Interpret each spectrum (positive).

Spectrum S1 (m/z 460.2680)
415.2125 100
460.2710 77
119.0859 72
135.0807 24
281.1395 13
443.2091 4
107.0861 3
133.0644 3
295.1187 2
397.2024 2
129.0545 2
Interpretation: Ion formula probably C26H38NO6+. Estimated probability 0.59. RT 50 s.
Fragment ions: 460.2710 = C26H38NO6+ (precursor); 415.2125 = C24H31O6+; 281.1395 = C15H21O5+; 135.0807 = C9H11O+; 119.0859 = C9H11+

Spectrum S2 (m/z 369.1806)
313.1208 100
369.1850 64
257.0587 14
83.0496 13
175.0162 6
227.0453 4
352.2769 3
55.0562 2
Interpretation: Losses from the precursor: C4H8 to 313.1208. Candidate ion formulas, none certain: C19H30O5P+ 0.46. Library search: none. RT 52 s.

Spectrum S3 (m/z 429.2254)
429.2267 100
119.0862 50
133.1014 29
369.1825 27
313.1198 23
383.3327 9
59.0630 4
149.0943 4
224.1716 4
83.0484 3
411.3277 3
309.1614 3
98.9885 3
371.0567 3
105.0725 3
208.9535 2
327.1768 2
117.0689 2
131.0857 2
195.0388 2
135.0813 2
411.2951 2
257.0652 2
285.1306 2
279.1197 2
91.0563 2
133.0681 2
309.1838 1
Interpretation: Small ions: 133.1014 C10H13+, 119.0862 C9H11+. No formula scored well. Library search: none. RT 52 s.

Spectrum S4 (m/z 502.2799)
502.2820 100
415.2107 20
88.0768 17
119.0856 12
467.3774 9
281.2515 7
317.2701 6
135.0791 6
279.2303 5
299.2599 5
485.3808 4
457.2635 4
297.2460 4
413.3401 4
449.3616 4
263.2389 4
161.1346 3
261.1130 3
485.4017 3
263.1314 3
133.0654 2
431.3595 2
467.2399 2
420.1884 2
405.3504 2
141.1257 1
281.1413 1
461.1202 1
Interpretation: Losses from the precursor: CH3NO to 457.2635. Small ions: 119.0856 C9H11+, 88.0768 C4H10NO+. No formula scored well. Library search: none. RT 53 s.

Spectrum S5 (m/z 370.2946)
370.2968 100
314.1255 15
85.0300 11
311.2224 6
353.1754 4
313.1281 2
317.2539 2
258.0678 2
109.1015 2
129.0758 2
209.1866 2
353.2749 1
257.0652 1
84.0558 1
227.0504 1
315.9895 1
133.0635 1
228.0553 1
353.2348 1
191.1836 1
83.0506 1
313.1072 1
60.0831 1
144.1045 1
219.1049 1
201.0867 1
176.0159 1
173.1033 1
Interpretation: Ion formula probably C21H40NO4+. The call may need more than this one scan. RT 54 s.

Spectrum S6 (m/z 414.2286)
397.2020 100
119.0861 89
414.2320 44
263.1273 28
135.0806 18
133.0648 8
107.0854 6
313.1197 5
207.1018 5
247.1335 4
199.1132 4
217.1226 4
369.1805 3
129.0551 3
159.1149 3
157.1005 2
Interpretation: Likely formula C24H28O5 ([M+NH4]+, ion C24H32NO5+). Estimated probability 0.88. RT 54 s.
Fragment ions: 414.2320 = C24H32NO5+ (precursor); 397.2020 = C24H29O5+; 263.1273 = C15H19O4+; 247.1335 = C15H19O3+; 207.1018 = C12H15O3+; 135.0806 = C9H11O+; 133.0648 = C9H9O+; 119.0861 = C9H11+; 107.0854 = C8H11+

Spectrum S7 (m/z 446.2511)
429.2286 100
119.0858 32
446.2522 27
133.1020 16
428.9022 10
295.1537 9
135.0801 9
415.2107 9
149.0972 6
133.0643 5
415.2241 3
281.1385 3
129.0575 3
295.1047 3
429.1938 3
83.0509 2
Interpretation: Losses from the precursor: NH3 to 429.2286. Candidate ion formulas, none certain: C25H36NO6+ 0.67. Top candidate: [M+NH4]+ of C25H32O6. Assuming C25H36NO6+: assigned ions: 429.2286 C25H33O6+, 415.2107 C24H31O6+, 295.1537 C16H23O5+, 149.0972 C10H13O+, 135.0801 C9H11O+, 133.1020 C10H13+, 133.0643 C9H9O+, 119.0858 C9H11+. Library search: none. RT 55 s.

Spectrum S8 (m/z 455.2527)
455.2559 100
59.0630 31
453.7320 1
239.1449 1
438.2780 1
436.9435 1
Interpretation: Composition C26H35N2O5+; not identified further. This ion alone may not settle the call. RT 55 s.

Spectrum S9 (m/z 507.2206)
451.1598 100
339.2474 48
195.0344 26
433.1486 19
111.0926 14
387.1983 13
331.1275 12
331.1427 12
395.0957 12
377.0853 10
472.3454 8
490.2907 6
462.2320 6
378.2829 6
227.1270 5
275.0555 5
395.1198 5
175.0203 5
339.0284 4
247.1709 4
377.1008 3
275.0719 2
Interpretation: Losses from the precursor: C4H8 to 451.1598. Small ions: 111.0926 C6H11N2+. No formula scored well. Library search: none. RT 55 s.

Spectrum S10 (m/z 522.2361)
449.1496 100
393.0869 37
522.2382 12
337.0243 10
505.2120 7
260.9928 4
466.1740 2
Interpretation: Candidate ion formulas, none certain: C23H40NO10S+ 0.12. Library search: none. RT 56 s.

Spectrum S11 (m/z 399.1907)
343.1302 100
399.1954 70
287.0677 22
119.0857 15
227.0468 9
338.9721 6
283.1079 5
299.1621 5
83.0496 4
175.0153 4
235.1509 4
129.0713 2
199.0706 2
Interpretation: Losses from the precursor: C4H8 to 343.1302. Small ions: 119.0857 C9H11+. Candidate ion formulas, none certain: C22H27N2O5+ 0.22. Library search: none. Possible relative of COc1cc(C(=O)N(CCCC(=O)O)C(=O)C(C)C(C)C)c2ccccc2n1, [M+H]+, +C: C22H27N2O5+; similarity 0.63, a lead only. RT 57 s.

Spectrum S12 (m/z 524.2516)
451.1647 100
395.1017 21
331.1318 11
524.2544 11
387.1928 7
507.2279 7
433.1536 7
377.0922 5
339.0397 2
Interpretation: No formula scored well. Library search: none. RT 58 s.

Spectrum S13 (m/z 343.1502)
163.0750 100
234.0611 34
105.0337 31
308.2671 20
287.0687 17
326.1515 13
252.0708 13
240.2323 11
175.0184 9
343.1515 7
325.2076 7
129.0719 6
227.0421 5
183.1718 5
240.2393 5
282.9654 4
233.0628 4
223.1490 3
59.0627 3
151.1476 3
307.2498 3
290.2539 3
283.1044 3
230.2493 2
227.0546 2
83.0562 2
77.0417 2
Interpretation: [M+H]+ of C20H22O5; best candidate, uncertain: Di(propylene glycol) dibenzoate, CC(COCC(C)OC(=O)c1ccccc1)OC(=O)c1ccccc1. Likely class: Benzene and substituted derivatives. A better scan would help confirm this. Estimated probability 0.57. RT 59 s.
Fragment ions: 343.1515 = C20H23O5+ (precursor); 163.0750 = C10H11O2+; 105.0337 = C7H5O+
Chance of each structure for C20H22O5 [M+H]+: 0.57 Di(propylene glycol) dibenzoate, CC(COCC(C)OC(=O)c1ccccc1)OC(=O)c1ccccc1; 0.10 2-(2-benzoyloxypropoxy)propyl benzoate, CC(COC(=O)c1ccccc1)OCC(C)OC(=O)c1ccccc1; 0.09 3-(3-benzoyloxypropoxy)propyl benzoate, O=C(OCCCOCCCOC(=O)c1ccccc1)c1ccccc1; 0.08 2-(1-benzoyloxypropan-2-yloxy)propyl benzoate, CC(COC(=O)c1ccccc1)OC(C)COC(=O)c1ccccc1; 0.16 not listed

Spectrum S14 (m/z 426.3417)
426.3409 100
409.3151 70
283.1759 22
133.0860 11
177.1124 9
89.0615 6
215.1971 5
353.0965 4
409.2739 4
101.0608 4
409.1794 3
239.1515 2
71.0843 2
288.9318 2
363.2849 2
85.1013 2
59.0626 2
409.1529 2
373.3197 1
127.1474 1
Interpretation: [M+NH4]+ of C21H44O7; best candidate, uncertain: CCCCCCCCCOCCOCCOCCOCCOCCOCCO. Likely class: Organooxygen compounds. Estimated probability 0.51. RT 60 s.
Fragment ions: 426.3409 = C21H48NO7+ (precursor); 409.3151 = C21H45O7+; 283.1759 = C12H27O7+; 177.1124 = C8H17O4+; 133.0860 = C6H13O3+; 101.0608 = C5H9O2+
Chance of each structure for C21H44O7 [M+NH4]+: 0.51 CCCCCCCCCOCCOCCOCCOCCOCCOCCO; 0.49 not listed

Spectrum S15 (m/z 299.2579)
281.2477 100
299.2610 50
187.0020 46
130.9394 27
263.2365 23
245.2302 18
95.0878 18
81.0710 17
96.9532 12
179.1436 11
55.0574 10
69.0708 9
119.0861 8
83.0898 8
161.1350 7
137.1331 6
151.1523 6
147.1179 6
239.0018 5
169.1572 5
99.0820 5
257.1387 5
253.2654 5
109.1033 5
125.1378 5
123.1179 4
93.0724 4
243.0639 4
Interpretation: Composition C18H35O3+; not identified further. A better scan would help confirm this. RT 62 s.

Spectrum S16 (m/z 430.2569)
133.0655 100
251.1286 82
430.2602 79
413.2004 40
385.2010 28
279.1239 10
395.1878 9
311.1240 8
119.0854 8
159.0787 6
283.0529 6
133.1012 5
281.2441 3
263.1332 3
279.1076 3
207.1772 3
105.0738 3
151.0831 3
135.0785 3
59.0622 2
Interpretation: Losses from the precursor: C2H7N to 385.2010. Small ions: 133.1012 C10H13+, 119.0854 C9H11+. No formula scored well. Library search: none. RT 62 s.

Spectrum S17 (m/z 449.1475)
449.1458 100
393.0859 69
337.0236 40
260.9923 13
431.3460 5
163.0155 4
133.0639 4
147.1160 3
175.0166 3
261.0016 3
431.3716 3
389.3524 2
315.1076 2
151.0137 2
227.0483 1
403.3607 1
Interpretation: Ion formula probably C19H31O8P2+. A better scan would help confirm this. Estimated probability 0.65. RT 63 s.
Fragment ions: 449.1458 = C19H31O8P2+ (precursor); 393.0859 = C15H23O8P2+; 337.0236 = C11H15O8P2+; 260.9923 = C5H11O8P2+; 163.0155 = C5H8O4P+; 147.1160 = C11H15+; 133.0639 = C9H9O+
Chance of each structure for C19H30O8P2 [M+H]+: 0.28 CC(C)(C)c1ccc(OP2(=O)OCC3(COP(=O)(O)OC3)CO2)c(C(C)(C)C)c1; 0.72 not listed

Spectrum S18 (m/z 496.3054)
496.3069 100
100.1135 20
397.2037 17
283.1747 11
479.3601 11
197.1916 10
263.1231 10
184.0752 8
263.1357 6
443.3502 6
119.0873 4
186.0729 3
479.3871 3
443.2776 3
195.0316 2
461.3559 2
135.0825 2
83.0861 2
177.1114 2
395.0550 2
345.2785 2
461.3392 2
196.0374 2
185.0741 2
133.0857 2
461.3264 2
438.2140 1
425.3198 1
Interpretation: Small ions: 100.1135 C6H14N+, 83.0861 C6H11+. No formula scored well. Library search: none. RT 64 s.

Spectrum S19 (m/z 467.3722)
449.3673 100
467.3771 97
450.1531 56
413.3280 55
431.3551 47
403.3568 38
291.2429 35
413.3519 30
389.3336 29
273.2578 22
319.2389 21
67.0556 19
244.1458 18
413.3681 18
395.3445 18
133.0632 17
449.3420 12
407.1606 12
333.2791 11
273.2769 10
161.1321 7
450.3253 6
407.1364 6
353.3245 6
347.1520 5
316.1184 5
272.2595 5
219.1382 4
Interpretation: Ion formula probably C28H51O5+. A better scan would help confirm this. RT 65 s.

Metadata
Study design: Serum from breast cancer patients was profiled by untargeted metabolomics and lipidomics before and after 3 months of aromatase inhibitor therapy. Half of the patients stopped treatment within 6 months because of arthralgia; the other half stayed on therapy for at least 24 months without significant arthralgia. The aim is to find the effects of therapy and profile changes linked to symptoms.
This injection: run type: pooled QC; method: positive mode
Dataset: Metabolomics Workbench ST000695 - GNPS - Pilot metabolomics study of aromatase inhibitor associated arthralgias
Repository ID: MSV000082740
